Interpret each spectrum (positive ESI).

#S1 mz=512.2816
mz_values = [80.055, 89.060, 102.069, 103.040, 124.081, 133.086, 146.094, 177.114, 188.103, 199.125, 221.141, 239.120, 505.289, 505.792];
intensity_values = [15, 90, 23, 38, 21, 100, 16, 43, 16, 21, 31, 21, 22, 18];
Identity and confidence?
By mass alone: 89.060 C4H9O2+. Often a marker: 89.060 (polyethylene glycol unit); isomers are possible. No confident formula. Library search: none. Retention 3.5 min.

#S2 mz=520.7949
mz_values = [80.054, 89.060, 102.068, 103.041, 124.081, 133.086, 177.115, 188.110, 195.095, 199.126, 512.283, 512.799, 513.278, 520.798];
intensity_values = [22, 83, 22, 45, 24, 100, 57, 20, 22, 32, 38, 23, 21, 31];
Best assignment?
By mass alone: 89.060 C4H9O2+. Often a marker: 89.060 (polyethylene glycol unit); isomers are possible. No confident formula. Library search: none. Retention 3.5 min.

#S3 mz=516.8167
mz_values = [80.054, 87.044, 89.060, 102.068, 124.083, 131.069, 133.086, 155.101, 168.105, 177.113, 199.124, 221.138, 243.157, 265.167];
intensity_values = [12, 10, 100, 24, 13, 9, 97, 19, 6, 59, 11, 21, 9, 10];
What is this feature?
By mass alone: 89.060 C4H9O2+, 87.044 C4H7O2+. Often a marker: 89.060 (polyethylene glycol unit); isomers are possible. No confident formula. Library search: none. Retention 3.5 min.

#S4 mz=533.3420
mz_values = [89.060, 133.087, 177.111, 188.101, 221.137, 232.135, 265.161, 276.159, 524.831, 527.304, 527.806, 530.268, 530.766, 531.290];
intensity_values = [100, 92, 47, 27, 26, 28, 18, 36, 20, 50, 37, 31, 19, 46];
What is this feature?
By mass alone: 89.060 C4H9O2+. Often a marker: 89.060 (polyethylene glycol unit); isomers are possible. No confident formula. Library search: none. Retention 3.5 min.

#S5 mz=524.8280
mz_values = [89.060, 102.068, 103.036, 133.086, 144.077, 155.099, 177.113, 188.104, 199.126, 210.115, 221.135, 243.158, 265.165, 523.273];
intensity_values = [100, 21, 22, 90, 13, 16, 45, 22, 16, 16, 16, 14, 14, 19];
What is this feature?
By mass alone: 89.060 C4H9O2+. Often a marker: 89.060 (polyethylene glycol unit); isomers are possible. No confident formula. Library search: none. Retention 3.5 min.

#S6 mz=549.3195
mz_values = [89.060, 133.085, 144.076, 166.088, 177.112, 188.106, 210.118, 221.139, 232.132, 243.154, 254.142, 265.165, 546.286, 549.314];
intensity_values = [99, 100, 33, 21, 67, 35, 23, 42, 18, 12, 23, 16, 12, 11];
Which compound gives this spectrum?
By mass alone: 89.060 C4H9O2+. Often a marker: 89.060 (polyethylene glycol unit); isomers are possible. No confident formula. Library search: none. Retention 3.5 min.

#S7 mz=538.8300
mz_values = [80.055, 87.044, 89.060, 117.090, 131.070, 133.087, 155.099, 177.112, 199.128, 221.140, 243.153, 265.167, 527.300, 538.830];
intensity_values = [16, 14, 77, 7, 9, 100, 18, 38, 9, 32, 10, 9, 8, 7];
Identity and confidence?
By mass alone: 89.060 C4H9O2+, 87.044 C4H7O2+. Often a marker: 89.060 (polyethylene glycol unit); isomers are possible. No confident formula. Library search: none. Retention 3.5 min.

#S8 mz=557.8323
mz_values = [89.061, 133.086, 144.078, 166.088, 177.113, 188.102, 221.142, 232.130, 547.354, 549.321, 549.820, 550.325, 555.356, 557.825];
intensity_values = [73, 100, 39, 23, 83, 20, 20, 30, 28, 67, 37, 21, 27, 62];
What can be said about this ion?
By mass alone: 89.061 C4H9O2+. Often a marker: 89.061 (polyethylene glycol unit); isomers are possible. No confident formula. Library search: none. Retention 3.5 min.

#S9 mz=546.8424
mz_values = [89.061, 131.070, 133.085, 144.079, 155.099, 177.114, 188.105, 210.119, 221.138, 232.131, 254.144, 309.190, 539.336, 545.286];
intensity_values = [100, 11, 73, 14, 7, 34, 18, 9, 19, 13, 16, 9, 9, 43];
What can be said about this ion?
By mass alone: 89.061 C4H9O2+. Often a marker: 89.061 (polyethylene glycol unit); isomers are possible. No confident formula. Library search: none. Retention 3.5 min.

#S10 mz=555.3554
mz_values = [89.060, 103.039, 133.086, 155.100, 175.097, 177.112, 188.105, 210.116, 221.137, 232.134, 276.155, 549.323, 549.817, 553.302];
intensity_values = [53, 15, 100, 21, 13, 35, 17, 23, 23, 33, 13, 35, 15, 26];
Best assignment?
Tentative composition C30H51O9+. This scan alone may not settle the call. Retention 3.5 min.
Assigned peaks: m/z 89.060 C4H9O2+; m/z 103.039 C4H7O3+; m/z 175.097 C8H15O4+; m/z 177.112 C8H17O4+; m/z 221.137 C10H21O5+

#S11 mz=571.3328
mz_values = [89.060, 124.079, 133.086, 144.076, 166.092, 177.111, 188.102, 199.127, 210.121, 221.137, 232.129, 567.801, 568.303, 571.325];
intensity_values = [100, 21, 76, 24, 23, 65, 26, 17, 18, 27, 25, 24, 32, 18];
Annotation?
By mass alone: 89.060 C4H9O2+. Often a marker: 89.060 (polyethylene glycol unit); isomers are possible. No confident formula. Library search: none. Retention 3.5 min.

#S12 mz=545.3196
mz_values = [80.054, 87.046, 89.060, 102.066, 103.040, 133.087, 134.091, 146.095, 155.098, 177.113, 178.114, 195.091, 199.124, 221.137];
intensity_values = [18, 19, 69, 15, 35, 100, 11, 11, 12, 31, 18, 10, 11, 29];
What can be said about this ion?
Tentative composition C24H49O13+. This scan alone may not settle the call. Retention 3.5 min.
Assigned peaks: m/z 89.060 C4H9O2+; m/z 103.040 C4H7O3+; m/z 221.137 C10H21O5+

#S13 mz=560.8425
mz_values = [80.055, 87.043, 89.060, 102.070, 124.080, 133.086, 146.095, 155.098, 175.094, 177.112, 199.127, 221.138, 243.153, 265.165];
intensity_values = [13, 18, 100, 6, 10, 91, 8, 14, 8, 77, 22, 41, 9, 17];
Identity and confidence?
By mass alone: 89.060 C4H9O2+, 87.043 C4H7O2+. Often a marker: 89.060 (polyethylene glycol unit); isomers are possible. No confident formula. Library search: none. Retention 3.5 min.

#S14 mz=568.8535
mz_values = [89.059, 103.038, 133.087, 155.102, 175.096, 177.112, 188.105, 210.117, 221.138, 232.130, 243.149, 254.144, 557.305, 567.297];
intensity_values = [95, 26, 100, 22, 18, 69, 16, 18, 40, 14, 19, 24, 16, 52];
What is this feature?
By mass alone: 103.038 C4H7O3+, 89.059 C4H9O2+. Often a marker: 89.059 (polyethylene glycol unit); isomers are possible. No confident formula. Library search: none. Retention 3.6 min.

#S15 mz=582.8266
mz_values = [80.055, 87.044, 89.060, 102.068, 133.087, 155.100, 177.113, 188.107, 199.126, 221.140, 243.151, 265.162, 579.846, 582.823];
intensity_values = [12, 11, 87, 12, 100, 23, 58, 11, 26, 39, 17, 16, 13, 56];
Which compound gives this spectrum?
By mass alone: 89.060 C4H9O2+, 87.044 C4H7O2+. Often a marker: 89.060 (polyethylene glycol unit); isomers are possible. No confident formula. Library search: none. Retention 3.6 min.

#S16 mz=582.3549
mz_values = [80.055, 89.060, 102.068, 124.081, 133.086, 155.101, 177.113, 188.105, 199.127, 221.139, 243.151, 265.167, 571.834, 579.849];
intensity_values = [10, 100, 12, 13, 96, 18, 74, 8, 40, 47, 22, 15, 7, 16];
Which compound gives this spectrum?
By mass alone: 89.060 C4H9O2+. Often a marker: 89.060 (polyethylene glycol unit); isomers are possible. No confident formula. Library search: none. Retention 3.6 min.

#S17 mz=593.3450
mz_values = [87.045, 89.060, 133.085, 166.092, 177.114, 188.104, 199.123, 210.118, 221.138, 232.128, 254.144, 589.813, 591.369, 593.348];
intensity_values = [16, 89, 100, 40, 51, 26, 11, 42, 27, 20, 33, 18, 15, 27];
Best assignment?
By mass alone: 89.060 C4H9O2+, 87.045 C4H7O2+. Often a marker: 89.060 (polyethylene glycol unit); isomers are possible. No confident formula. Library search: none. Retention 3.6 min.

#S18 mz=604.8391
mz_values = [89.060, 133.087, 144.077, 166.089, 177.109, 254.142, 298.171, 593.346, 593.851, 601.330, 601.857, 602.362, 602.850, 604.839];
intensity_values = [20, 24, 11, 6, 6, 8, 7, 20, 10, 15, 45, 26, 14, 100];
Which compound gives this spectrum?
By mass alone: 89.060 C4H9O2+. Often a marker: 89.060 (polyethylene glycol unit); isomers are possible. No confident formula. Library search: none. Retention 3.6 min.

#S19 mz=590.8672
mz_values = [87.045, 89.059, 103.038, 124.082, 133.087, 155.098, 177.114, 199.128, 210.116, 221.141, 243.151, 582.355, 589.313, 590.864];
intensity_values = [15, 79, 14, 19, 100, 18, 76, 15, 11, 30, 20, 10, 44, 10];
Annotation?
By mass alone: 103.038 C4H7O3+, 89.059 C4H9O2+. Often a marker: 89.059 (polyethylene glycol unit); isomers are possible. No confident formula. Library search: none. Retention 3.6 min.

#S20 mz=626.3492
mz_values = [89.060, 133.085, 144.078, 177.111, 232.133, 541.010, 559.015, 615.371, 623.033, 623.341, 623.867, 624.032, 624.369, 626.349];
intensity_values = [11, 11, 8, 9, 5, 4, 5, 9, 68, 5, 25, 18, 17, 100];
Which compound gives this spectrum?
Tentative composition C30H53NNaO11+. This ion alone may not settle the call. Much of the strong signal is not assigned to this ion. Retention 3.6 min.

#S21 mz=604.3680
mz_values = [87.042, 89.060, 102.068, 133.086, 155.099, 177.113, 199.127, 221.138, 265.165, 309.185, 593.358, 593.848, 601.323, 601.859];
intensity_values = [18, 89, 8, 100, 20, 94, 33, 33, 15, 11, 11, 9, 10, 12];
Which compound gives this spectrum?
Tentative composition C30H54NO11+. This scan alone may not settle the call. Retention 3.6 min.
Assigned peaks: m/z 89.060 C4H9O2+; m/z 177.113 C8H17O4+; m/z 221.138 C10H21O5+; m/z 265.165 C12H25O6+; m/z 309.185 C21H25O2+

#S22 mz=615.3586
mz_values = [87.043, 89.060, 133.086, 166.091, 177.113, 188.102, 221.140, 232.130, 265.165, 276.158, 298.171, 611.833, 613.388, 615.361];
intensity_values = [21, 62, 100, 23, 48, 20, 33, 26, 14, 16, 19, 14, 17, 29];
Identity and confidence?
Tentative composition C28H55O14+. This ion alone may not settle the call. Retention 3.6 min.
Assigned peaks: m/z 89.060 C4H9O2+; m/z 177.113 C8H17O4+; m/z 265.165 C12H25O6+; m/z 298.171 C23H22+•; m/z 615.361 precursor

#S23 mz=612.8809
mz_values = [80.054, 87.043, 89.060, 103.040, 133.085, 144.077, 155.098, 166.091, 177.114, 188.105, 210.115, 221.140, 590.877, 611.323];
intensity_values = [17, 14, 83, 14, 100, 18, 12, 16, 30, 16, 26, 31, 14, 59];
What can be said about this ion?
By mass alone: 89.060 C4H9O2+, 87.043 C4H7O2+. Often a marker: 89.060 (polyethylene glycol unit); isomers are possible. No confident formula. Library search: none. Retention 3.6 min.

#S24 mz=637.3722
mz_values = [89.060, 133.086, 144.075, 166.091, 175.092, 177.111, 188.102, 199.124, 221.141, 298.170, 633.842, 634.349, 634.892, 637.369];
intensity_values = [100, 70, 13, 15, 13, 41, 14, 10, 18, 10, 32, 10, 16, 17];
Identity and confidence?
By mass alone: 89.060 C4H9O2+. Often a marker: 89.060 (polyethylene glycol unit); isomers are possible. No confident formula. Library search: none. Retention 3.6 min.

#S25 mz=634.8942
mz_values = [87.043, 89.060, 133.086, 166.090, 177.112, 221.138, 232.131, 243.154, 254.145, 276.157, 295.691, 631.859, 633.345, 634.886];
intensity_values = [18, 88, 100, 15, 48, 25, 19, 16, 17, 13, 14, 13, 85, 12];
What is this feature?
By mass alone: 89.060 C4H9O2+. Often a marker: 89.060 (polyethylene glycol unit); isomers are possible. No confident formula. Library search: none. Retention 3.6 min.

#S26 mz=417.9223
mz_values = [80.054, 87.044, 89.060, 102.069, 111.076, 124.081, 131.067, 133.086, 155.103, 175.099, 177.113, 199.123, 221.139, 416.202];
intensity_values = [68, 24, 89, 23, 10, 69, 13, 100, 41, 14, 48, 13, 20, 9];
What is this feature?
By mass alone: 89.060 C4H9O2+, 87.044 C4H7O2+. Often a marker: 89.060 (polyethylene glycol unit); isomers are possible. No confident formula. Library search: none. Retention 3.6 min.

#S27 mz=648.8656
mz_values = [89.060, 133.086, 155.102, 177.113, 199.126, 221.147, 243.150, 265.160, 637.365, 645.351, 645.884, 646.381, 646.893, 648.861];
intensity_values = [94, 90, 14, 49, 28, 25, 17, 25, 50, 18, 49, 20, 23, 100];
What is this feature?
By mass alone: 89.060 C4H9O2+. Often a marker: 89.060 (polyethylene glycol unit); isomers are possible. No confident formula. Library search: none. Retention 3.7 min.

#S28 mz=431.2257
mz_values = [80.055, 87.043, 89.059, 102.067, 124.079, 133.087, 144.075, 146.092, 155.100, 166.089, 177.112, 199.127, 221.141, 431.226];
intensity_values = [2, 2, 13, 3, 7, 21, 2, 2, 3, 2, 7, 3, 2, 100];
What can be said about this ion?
Likely formula C19H36O9 ([M+Na]+, ion C19H36NaO9+). This ion alone may not settle the call. Retention 3.7 min.
Assigned peaks: m/z 89.059 C4H9O2+; m/z 177.112 C8H17O4+; m/z 431.226 precursor

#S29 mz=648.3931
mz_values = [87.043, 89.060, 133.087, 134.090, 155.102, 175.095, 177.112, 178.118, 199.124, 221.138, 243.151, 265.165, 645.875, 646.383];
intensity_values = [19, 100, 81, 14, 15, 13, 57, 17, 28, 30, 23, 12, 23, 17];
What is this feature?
Tentative composition C32H58NO12+. This scan alone may not settle the call. Retention 3.7 min.
Assigned peaks: m/z 89.060 C4H9O2+; m/z 177.112 C8H17O4+; m/z 221.138 C10H21O5+; m/z 265.165 C12H25O6+

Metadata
Species: Homo sapiens
MS platform: maXis
Study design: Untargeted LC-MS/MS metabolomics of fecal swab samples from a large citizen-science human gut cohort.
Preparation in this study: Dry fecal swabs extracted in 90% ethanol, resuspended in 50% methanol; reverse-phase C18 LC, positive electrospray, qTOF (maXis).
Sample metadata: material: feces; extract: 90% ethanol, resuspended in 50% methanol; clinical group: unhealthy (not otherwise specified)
Study: AmericanGut3K dataset
